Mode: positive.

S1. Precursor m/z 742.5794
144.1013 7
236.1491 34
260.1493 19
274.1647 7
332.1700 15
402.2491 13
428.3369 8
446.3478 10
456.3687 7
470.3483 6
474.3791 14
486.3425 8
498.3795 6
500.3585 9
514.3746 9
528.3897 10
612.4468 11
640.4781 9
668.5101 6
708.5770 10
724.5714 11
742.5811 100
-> Formula candidates: C42H80NO9+ (100% of fragment height). If right, neutral C42H79NO9, [M+H]+. Under C42H80NO9+: peaks explained: 724.5714 C42H78NO8+, 668.5101 C38H70NO8+, 640.4781 C36H66NO8+, 612.4468 C34H62NO8+, 528.3897 C29H54NO7+, 514.3746 C28H52NO7+, 500.3585 C27H50NO7+, 498.3795 C28H52NO6+, 486.3425 C26H48NO7+, 474.3791 C26H52NO6+, 470.3483 C26H48NO6+, 456.3687 C26H50NO5+, 446.3478 C24H48NO6+, 428.3369 C24H46NO5+, 402.2491 C20H36NO7+, 332.1700 C15H26NO7+, 274.1647 C13H24NO5+, 260.1493 C12H22NO5+, 236.1491 C10H22NO5+, 144.1013 C7H14NO2+. Retention 20.4 min.

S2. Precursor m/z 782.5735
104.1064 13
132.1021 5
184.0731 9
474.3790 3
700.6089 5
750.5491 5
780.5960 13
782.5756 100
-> Losses from the precursor: CH4O to 750.5491. Low-mass fragments fit 132.1021 C6H14NO2+, 104.1064 C5H14NO+. Possible markers: 104.1064 (choline). Retention 20.4 min.

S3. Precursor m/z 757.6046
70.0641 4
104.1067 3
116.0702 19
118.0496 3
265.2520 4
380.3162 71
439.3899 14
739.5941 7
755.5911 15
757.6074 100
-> Formula candidates: C41H81N4O8+ (97% of fragment height); C46H81N2O6+ (97% of fragment height). Losses from the precursor: H2O to 739.5941. Low-mass fragments fit 116.0702 C5H10NO2+, 70.0641 C4H8N+. Retention 20.5 min.

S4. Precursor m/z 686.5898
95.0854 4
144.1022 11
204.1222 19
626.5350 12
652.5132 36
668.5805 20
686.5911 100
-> Losses from the precursor: H2O to 668.5805. Low-mass fragments fit 144.1022 C7H14NO2+, 95.0854 C7H11+. Retention 20.5 min.

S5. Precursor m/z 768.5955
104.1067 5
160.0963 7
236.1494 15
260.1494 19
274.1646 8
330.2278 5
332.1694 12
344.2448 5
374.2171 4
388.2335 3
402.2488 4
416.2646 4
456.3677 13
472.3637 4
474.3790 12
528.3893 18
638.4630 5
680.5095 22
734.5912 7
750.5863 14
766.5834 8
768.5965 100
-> Losses from the precursor: H2O to 750.5863. Low-mass fragments fit 104.1067 C5H14NO+. Possible markers: 104.1067 (choline). Retention 20.6 min.

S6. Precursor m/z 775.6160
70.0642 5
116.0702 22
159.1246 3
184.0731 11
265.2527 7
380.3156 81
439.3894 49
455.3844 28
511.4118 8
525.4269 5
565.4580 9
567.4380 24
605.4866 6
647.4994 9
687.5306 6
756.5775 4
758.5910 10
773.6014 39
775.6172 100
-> Losses from the precursor: NH3 to 758.5910. Low-mass fragments fit 116.0702 C5H10NO2+, 70.0642 C4H8N+. Retention 20.6 min.

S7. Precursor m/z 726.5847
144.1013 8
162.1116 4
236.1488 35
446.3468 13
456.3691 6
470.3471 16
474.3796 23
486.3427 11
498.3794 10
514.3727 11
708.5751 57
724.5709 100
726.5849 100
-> Ion formula probably C42H80NO8+. Retention 20.6 min.
Peaks: 726.5849 C42H80NO8+ (precursor); 708.5751 C42H78NO7+; 514.3727 C28H52NO7+; 498.3794 C28H52NO6+; 486.3427 C26H48NO7+; 474.3796 C26H52NO6+; 470.3471 C26H48NO6+; 456.3691 C26H50NO5+; 446.3468 C24H48NO6+; 236.1488 C10H22NO5+; 144.1013 C7H14NO2+

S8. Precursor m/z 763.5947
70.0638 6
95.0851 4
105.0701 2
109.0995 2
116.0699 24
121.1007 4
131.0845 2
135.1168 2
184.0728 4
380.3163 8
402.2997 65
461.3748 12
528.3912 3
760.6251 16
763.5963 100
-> Low-mass fragments fit 121.1007 C9H13+, 116.0699 C5H10NO2+, 95.0851 C7H11+. Retention 20.6 min.

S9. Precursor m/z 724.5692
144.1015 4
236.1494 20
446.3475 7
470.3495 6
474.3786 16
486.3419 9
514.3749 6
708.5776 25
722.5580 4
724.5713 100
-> Formula candidates: C42H78NO8+ (92% of fragment height). If right, neutral C42H77NO8, [M+H]+. Under C42H78NO8+: peaks explained: 514.3749 C28H52NO7+, 486.3419 C26H48NO7+, 474.3786 C26H52NO6+, 446.3475 C24H48NO6+, 236.1494 C10H22NO5+, 144.1015 C7H14NO2+. Retention 20.7 min.

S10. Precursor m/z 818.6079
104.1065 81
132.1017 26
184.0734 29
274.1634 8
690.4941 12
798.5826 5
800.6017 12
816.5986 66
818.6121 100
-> Low-mass fragments fit 132.1017 C6H14NO2+, 104.1065 C5H14NO+. Possible markers: 104.1065 (choline). Retention 20.7 min.

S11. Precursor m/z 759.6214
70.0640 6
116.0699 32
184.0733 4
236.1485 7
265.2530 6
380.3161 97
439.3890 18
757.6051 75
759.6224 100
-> Possibly a dimer of the ion at 380.3161. Formula candidates: C46H83N2O6+ (94% of fragment height). Low-mass fragments fit 116.0699 C5H10NO2+. Retention 20.7 min.

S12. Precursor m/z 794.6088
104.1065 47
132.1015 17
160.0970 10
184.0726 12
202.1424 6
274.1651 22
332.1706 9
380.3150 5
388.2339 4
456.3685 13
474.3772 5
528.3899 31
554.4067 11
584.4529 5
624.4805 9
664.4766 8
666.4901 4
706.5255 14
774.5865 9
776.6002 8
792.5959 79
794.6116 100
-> Losses from the precursor: H2O to 776.6002. Low-mass fragments fit 160.0970 C7H14NO3+, 104.1065 C5H14NO+. Possible markers: 104.1065 (choline). Retention 20.7 min.

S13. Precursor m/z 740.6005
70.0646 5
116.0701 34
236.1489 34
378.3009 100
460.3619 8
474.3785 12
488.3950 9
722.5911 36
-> Formula candidates: C43H82NO8+ (100% of fragment height); C41H83NNaO8+ (100% of fragment height). If right, neutral C43H81NO8, [M+H]+. Under C43H82NO8+: assigned ions: 722.5911 C43H80NO7+, 488.3950 C27H54NO6+, 474.3785 C26H52NO6+, 460.3619 C25H50NO6+, 378.3009 C23H40NO3+, 236.1489 C10H22NO5+, 116.0701 C5H10NO2+, 70.0646 C4H8N+. Losses from the precursor: H2O to 722.5911. Retention 20.9 min.

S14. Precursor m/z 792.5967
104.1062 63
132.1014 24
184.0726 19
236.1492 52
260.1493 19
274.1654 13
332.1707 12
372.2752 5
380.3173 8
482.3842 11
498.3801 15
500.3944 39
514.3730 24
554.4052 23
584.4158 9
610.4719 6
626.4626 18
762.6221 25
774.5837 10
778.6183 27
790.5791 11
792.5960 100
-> Losses from the precursor: H2O to 774.5837. Low-mass fragments fit 104.1062 C5H14NO+. Possible markers: 104.1062 (choline). Retention 20.9 min.

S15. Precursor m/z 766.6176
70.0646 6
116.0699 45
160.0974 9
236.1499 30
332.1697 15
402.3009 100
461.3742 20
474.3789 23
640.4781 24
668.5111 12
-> Low-mass fragments fit 116.0699 C5H10NO2+, 70.0646 C4H8N+. Retention 21.0 min.

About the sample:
Species: Dichothrix
Instrument: impact II
Preparation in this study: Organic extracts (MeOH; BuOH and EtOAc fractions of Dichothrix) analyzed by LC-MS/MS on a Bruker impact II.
Extract: butanol
Study: Sea Urchin Feeding studies
Tags: cyanobacteria, algae, sea urchin, molassamide, dictyol B
